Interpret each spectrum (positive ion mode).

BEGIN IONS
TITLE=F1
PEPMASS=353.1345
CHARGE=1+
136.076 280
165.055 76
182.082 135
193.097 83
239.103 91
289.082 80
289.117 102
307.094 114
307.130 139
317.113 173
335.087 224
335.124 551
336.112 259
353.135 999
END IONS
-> Ion C16H21N2O7+, likely [M+H]+ of C16H20N2O7; structure open. Class: Carboxylic acids and derivatives. Elutes at 79 s.

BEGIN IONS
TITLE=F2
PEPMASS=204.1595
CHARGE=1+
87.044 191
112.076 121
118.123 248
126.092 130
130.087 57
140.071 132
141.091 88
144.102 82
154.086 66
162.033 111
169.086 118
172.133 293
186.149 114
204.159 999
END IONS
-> Main product ions: 172.133 C9H18NO2+, 118.123 C6H16NO+, 87.044 C4H7O2+. Ion C10H22NO3+, likely [M+H]+ of C10H21NO3; structure open. Elutes at 79 s.

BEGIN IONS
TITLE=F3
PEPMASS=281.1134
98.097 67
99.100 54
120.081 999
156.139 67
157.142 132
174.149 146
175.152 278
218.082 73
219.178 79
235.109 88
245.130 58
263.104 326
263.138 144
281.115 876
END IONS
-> Assigned ions: 263.104 C13H15N2O4+, 218.082 C12H12NO3+, 120.081 C8H10N+, 98.097 C6H12N+. Ion C13H17N2O5+, likely [M+H]+ of C13H16N2O5; structure open. Class: Carboxylic acids and derivatives. Elutes at 81 s.
Possible structures for C13H16N2O5 [M+H]+ (probability): H-phe-asp-oh, NC(Cc1ccccc1)C(=O)NC(CC(=O)O)C(=O)O: 38%; Asp-Phe, NC(CC(=O)O)C(=O)NC(Cc1ccccc1)C(=O)O: 16%; something else: 46%

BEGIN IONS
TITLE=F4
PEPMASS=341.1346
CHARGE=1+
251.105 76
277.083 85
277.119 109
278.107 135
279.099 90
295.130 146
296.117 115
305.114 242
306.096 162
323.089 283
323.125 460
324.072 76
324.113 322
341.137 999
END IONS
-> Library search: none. No confident formula. Neutral losses: H2O to 323.125, 2 H2O to 305.114, CH2O2 to 295.130, CH2O2 + H2O to 277.119. Elutes at 82 s.

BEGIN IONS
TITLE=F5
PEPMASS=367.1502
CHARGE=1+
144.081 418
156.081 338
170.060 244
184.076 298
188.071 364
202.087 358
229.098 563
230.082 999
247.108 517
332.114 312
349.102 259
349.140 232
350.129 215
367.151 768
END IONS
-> [M+H]+ of C17H22N2O7; best candidate, uncertain: Tryptophan 2-C-mannoside, NC(Cc1c(C2OC(CO)C(O)C(O)C2O)[nH]c2ccccc12)C(=O)O. Elutes at 85 s.
Possible structures for C17H22N2O7 [M+H]+ (probability): Tryptophan 2-C-mannoside, NC(Cc1c(C2OC(CO)C(O)C(O)C2O)[nH]c2ccccc12)C(=O)O: 58%; O=C(O)C1Cc2c([nH]c3ccccc23)C(C(O)C(O)C(O)C(O)CO)N1: 10%; 1-beta-D-Glucopyranosyl-L-tryptophan, NC(Cc1cn(C2OC(CO)C(O)C(O)C2O)c2ccccc12)C(=O)O: 6%; something else: 26%

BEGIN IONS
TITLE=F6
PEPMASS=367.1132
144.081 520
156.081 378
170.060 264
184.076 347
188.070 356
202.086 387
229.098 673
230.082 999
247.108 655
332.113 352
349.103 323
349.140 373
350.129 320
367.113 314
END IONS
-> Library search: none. Ranked ion formulas (unconfirmed): C16H19N2O8+ (78% of fragment height). If right, neutral C16H18N2O8, [M+H]+. Neutral losses: H2O to 349.103. Low-mass fragments fit 156.081 C11H10N+, 144.081 C10H10N+. Elutes at 89 s.

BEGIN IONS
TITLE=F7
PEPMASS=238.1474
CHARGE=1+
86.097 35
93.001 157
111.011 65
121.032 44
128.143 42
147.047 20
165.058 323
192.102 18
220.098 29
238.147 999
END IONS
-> Reads as calcium adduct ion (CaC12H24NO+). Elutes at 90 s.

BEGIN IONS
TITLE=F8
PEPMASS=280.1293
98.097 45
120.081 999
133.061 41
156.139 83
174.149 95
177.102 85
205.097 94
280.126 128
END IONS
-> Fragment formulas: 205.097 C11H13N2O2+, 177.102 C10H13N2O+, 133.061 C4H9N2O3+, 120.081 C8H10N+, 98.097 C6H12N+. [M+H]+ of C13H17N3O4; probably Phe-Gly-Gly, NC(Cc1ccccc1)C(=O)NCC(=O)NCC(=O)O or a near isomer. Class: Polypeptides. Elutes at 92 s.
Possible structures for C13H17N3O4 [M+H]+ (probability): Phe-Gly-Gly, NC(Cc1ccccc1)C(=O)NCC(=O)NCC(=O)O: 74%; something else: 26%

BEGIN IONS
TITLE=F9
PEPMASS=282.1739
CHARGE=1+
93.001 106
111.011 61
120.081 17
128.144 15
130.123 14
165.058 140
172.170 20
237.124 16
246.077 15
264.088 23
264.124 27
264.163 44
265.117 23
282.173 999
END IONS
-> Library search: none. Ranked ion formulas (unconfirmed): C12H28NO4S+ (61% of fragment height). If right, neutral C12H27NO4S, [M+H]+. If C12H28NO4S+: fragment formulas: 264.163 C12H26NO3S+, 165.058 C6H13O3S+, 111.011 C2H7O3S+, 93.001 C2H5O2S+. Neutral losses: H2O to 264.163. Elutes at 94 s.

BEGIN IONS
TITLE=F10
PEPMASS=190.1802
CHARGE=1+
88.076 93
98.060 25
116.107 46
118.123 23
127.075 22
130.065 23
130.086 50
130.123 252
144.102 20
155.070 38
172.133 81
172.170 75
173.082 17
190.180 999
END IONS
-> Fragment formulas: 130.123 C7H16NO+, 88.076 C4H10NO+. Ion C10H24NO2+, likely [M+H]+ of C10H23NO2; structure open. Elutes at 94 s.

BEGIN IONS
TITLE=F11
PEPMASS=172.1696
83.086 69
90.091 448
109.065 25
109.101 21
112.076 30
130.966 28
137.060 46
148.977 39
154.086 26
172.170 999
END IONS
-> Ion C10H22NO+, likely [M+H]+ of C10H21NO; structure open. This scan alone may not settle the call. Elutes at 96 s.

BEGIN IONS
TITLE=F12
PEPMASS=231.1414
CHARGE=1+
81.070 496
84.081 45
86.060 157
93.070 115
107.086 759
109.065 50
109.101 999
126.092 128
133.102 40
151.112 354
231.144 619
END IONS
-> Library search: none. No confident formula. Low-mass fragments fit 109.101 C8H13+, 81.070 C6H9+. Elutes at 97 s.

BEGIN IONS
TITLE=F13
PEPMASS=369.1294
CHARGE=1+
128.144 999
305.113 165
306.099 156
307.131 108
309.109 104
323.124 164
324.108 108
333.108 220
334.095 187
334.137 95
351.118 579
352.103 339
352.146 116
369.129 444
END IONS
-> Ion formula probably C16H21N2O8+. Elutes at 99 s.

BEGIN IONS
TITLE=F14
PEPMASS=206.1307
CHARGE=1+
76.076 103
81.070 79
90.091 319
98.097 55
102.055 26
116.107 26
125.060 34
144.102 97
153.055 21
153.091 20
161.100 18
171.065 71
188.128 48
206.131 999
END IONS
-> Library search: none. No confident formula. Low-mass fragments fit 153.091 C9H13O2+, 116.107 C6H14NO+, 98.097 C6H12N+, 90.091 C4H12NO+, 81.070 C6H9+, 76.076 C3H10NO+. Elutes at 103 s.

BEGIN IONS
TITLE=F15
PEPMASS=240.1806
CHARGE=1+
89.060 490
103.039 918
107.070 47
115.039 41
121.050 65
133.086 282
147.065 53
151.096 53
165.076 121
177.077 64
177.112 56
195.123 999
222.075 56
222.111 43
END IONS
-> Peaks explained: 195.123 C8H19O5+, 103.039 C4H7O3+. Ion C10H26NO5+, likely [M+NH4]+ of C10H22O5; structure open. Elutes at 108 s.

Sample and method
Source given for the study: environmental samples
MS platform: Q Exactive
Study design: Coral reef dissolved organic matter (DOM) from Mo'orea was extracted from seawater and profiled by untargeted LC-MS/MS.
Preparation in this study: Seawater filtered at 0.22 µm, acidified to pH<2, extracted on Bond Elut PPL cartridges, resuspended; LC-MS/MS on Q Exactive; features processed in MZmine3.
Material: seawater DOM (PPL extract)
Setting: coral reef, Mo'orea
Method: Q Exactive LC-MS/MS, PPL extract
Study: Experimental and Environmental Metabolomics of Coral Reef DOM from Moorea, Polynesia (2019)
